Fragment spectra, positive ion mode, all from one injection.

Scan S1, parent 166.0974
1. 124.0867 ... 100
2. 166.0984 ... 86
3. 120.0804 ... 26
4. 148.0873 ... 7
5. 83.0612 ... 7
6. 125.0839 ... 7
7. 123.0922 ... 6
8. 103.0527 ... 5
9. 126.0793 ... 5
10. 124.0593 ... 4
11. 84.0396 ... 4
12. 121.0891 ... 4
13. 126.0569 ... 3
Ion C8H12N3O+, likely [M+H]+ of C8H11N3O; structure open. RT = 9.7 min.
Peak formulas, by exact mass: 83.0612 C4H7N2+ (loss of C4H5NO) | 123.0922 C7H11N2+ (loss of HNCO) | 124.0867 C6H10N3+ (loss of C2H2O) | 148.0873 C8H10N3+ (loss of H2O) | 166.0984 C8H12N3O+ precursor

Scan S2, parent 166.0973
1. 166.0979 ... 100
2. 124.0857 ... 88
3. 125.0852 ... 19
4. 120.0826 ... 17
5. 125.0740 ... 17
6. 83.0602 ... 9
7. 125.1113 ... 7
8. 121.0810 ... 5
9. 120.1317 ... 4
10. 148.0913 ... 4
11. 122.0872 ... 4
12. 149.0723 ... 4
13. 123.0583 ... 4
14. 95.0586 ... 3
Composition C8H12N3O+; not identified further. A better scan would help confirm this. RT = 9.7 min

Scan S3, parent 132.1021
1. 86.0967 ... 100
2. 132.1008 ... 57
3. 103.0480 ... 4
Ion C6H14NO2+, likely [M+H]+ of C6H13NO2; structure open. RT = 9.7 min.
Possible structures for C6H13NO2 [M+H]+ (probability): Isoleucine, CCC(C)C(N)C(=O)O (30%) | Leucine, CC(C)CC(N)C(=O)O (5%) | none of these (65%)
Peak formulas, by exact mass: 86.0967 C5H12N+ (loss of CH2O2) | 132.1008 C6H14NO2+ precursor

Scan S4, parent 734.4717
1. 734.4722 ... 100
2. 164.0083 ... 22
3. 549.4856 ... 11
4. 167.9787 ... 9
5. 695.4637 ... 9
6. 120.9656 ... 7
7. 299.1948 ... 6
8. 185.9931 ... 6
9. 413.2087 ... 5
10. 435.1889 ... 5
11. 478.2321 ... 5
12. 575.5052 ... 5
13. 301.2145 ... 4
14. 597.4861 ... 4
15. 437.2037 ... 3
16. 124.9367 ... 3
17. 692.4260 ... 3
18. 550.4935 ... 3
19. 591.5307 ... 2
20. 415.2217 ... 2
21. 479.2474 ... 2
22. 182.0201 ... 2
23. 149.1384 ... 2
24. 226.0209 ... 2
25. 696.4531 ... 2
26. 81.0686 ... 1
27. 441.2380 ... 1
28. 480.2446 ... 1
Mass differences fit C3H6 to 692.4260. RT = 9.8 min

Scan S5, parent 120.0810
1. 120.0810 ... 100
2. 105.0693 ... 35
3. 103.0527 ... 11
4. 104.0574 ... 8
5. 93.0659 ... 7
Composition C8H10N+; not identified further. A better scan would help confirm this. RT = 9.8 min

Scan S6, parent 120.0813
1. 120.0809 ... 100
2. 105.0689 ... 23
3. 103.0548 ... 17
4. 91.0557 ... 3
Composition C8H10N+; not identified further. RT = 9.8 min

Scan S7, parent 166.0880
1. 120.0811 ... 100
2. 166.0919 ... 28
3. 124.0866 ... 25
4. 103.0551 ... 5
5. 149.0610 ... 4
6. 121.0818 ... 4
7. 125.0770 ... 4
Mass differences fit CH2O2 to 120.0811. Low-mass fragments fit 120.0811 C8H10N+. Possible markers: 120.0811 (phenylalanine immonium). RT = 9.8 min

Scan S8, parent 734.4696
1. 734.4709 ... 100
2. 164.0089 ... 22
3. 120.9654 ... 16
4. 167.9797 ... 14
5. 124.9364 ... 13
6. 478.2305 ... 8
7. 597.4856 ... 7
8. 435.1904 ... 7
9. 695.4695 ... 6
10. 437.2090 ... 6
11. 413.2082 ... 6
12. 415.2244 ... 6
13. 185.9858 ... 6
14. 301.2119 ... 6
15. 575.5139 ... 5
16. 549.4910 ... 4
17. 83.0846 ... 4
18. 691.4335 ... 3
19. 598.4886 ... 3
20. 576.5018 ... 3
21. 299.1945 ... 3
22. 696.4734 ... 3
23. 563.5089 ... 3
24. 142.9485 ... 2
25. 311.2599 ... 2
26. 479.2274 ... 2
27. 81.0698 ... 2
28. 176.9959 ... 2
Low-mass fragments fit 83.0846 C6H11+, 81.0698 C6H9+. RT = 9.9 min

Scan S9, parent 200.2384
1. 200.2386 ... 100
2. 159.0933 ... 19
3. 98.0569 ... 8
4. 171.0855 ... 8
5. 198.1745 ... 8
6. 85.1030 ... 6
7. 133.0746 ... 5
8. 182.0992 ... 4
Best ion formula, uncertain: C13H30N+. A better scan would help confirm this. RT = 9.9 min

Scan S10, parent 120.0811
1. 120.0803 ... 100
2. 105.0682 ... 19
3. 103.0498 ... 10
Best ion formula, uncertain: C8H10N+. A better scan would help confirm this. RT = 9.9 min

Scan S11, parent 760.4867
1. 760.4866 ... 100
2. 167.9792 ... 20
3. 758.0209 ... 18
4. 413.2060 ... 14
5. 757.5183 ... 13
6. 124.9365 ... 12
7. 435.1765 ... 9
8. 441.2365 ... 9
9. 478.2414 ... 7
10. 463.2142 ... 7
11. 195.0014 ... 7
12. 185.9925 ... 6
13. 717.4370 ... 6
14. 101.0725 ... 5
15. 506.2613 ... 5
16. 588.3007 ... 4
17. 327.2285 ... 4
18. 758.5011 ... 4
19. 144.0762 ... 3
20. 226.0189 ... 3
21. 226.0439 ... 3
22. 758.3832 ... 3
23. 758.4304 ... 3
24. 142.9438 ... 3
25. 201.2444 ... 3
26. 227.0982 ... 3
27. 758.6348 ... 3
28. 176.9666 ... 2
Low-mass fragments fit 144.0762 C5H10N3O2+. RT = 9.9 min

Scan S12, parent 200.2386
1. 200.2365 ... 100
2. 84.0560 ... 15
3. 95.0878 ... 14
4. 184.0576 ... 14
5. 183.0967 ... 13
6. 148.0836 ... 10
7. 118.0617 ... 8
Best ion formula, uncertain: C13H30N+. A better scan would help confirm this. RT = 9.9 min

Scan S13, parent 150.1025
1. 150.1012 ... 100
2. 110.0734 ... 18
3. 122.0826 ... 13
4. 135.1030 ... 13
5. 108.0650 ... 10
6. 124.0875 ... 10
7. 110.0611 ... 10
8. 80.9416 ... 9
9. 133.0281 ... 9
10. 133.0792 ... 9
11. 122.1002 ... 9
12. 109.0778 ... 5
Best ion formula, uncertain: C8H12N3+. A better scan would help confirm this. RT = 10.0 min

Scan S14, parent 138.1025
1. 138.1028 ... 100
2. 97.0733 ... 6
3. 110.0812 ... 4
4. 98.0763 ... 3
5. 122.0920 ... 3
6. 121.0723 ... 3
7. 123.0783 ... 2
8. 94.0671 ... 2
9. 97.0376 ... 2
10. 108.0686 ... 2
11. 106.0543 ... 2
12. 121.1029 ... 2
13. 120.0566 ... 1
Composition C7H12N3+; not identified further. RT = 10.0 min

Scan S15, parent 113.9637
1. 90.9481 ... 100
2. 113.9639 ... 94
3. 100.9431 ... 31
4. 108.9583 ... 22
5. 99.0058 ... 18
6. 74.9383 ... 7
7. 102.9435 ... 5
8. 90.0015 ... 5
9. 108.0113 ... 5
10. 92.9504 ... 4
Reads as inorganic or metal-containing ion. RT = 10.1 min

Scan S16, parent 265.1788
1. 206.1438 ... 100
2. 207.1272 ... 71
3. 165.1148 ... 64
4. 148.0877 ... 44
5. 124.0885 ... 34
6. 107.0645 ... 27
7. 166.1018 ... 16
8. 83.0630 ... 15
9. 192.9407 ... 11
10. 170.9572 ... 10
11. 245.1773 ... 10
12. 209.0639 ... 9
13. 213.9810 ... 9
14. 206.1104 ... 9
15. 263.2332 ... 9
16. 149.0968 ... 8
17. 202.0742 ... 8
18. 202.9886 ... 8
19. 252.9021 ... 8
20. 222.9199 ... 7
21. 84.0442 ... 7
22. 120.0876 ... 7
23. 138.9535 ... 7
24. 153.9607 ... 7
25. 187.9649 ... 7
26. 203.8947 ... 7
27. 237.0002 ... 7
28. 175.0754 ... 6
Low-mass fragments fit 149.0968 C10H13O+. RT = 10.1 min

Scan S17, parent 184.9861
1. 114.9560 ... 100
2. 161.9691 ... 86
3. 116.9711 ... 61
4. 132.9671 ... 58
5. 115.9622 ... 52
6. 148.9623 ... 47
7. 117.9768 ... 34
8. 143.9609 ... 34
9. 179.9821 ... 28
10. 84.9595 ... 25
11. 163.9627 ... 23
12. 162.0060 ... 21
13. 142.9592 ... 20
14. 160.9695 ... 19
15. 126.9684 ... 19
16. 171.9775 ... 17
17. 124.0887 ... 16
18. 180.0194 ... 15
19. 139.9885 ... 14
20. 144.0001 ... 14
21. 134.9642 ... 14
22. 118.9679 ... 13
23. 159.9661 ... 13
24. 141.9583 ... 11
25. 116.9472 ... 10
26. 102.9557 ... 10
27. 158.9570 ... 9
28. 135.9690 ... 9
Reads as inorganic or metal-containing ion. RT = 10.1 min

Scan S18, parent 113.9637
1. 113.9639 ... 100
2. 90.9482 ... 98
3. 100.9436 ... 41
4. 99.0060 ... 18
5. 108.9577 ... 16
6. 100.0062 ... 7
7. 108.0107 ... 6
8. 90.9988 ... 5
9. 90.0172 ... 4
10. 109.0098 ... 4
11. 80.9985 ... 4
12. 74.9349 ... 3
Reads as inorganic or metal-containing ion. RT = 10.1 min

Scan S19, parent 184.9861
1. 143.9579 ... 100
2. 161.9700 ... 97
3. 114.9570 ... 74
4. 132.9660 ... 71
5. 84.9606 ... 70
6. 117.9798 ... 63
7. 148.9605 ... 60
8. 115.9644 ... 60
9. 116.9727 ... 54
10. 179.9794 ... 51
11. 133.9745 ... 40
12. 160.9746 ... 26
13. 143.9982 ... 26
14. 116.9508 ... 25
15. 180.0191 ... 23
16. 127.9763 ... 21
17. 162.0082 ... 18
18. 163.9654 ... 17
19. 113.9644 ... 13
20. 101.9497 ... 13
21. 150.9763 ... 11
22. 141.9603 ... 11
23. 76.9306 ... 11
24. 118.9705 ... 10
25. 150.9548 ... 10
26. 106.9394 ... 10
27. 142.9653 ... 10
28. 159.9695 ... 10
Reads as inorganic or metal-containing ion. RT = 10.1 min

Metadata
Organism: Escherichia coli
Mass spectrometer: maXis 4G
Study design: Bacterial isolates cultured from American Gut bloom samples on a plate were analysed by direct injection of untreated culture supernatant. The design is a survey of isolates with solvent and plate blanks, without a treatment comparison.
Preparation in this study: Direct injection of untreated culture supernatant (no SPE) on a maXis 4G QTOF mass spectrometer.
Method: direct injection, maXis 4G
Setting: American Gut bloom isolates
Extract: untreated, no SPE
Material: culture supernatant
Title: AMG Bloom Attack untreated supernatant
Keywords: bloom, bacteria, cultures
